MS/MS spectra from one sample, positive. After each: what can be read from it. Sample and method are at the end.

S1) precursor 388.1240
79.0548 (4) "C6H7+"
81.0706 (13) "C6H9+"
83.0497 (4)
84.0451 (13)
89.0602 (3)
91.0548 (16) "C7H7+"
94.0655 (4)
114.0556 (7)
116.0167 (6)
119.0495 (26) "C8H7O+"
123.0442 (5) "C7H7O2+"
130.0499 (6)
139.0393 (14) "C7H7O3+"
142.0321 (5)
142.0499 (9)
147.0442 (100) "C9H7O2+"
202.0860 (5) "C12H12NO2+"
210.1129 (19) "C11H16NO3+"
232.0968 (4) "C13H14NO3+"
313.1215 (4)
344.1703 (5)
370.1274 (13)
Call: C16H22NO10+; most likely C16H18O10 as [M+NH4]+. No structure assigned. (p = 0.82). Collision energy 27.5.

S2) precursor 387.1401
69.0343 (4) "C4H5O+"
74.0245 (4)
79.0549 (3)
81.0454 (32) "C4H5N2+"
81.0706 (9) "C6H9+"
85.0290 (6) "C4H5O2+"
97.0287 (2)
110.0604 (28) "C6H8NO+"
123.0439 (2)
127.0504 (15) "C5H7N2O2+"
134.0602 (2)
137.1075 (13) "C8H13N2+"
139.0388 (2)
147.0439 (6) "C9H7O2+"
167.0705 (27) "C9H11O3+"
179.0837 (3)
179.1180 (40) "C10H15N2O+"
207.0762 (4) "C10H11N2O3+"
223.0438 (2)
225.0903 (13)
225.1234 (100) "C11H17N2O3+"
241.0311 (4)
Call: C16H23N2O9+; most likely C16H22N2O9 as [M+H]+. No structure assigned. (p = 0.76). Collision energy 27.5.
Candidates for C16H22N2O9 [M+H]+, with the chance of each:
0.15 3-Hydroxykynurenine glucoside, Nc1c(OC2OC(CO)C(O)C(O)C2O)cccc1C(=O)CC(N)C(=O)O
0.03 NC(CC(=O)Nc1ccccc1OC1OC(CO)C(O)C(O)C1O)C(=O)O (in silico)
0.82 none of these

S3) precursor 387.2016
55.0551 (10) "C4H7+"
61.0293 (4) "C2H5O2+"
69.0343 (11) "C4H5O+"
79.0549 (4)
81.0344 (5) "C5H5O+"
83.0499 (20) "C5H7O+"
85.0291 (25) "C4H5O2+"
91.0549 (4) "C7H7+"
95.0498 (6) "C6H7O+"
97.0290 (9) "C5H5O2+"
99.0446 (6) "C5H7O2+"
107.0861 (6) "C8H11+"
109.0289 (5) "C6H5O2+"
123.0445 (6) "C7H7O2+"
123.0805 (9) "C8H11O+"
125.0962 (6) "C8H13O+"
127.0393 (5) "C6H7O3+"
149.0965 (6) "C10H13O+"
165.1276 (4) "C11H17O+"
167.0705 (100) "C9H11O3+"
207.1382 (5) "C13H19O2+"
225.1486 (30) "C13H21O3+"
Call: C19H31O8+; most likely C19H30O8 as [M+H]+. No structure assigned. (p = 0.75). Collision energy 27.5.

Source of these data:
Organism listed for the study: Saraca dives
Acquired on: Q Exactive
Dataset: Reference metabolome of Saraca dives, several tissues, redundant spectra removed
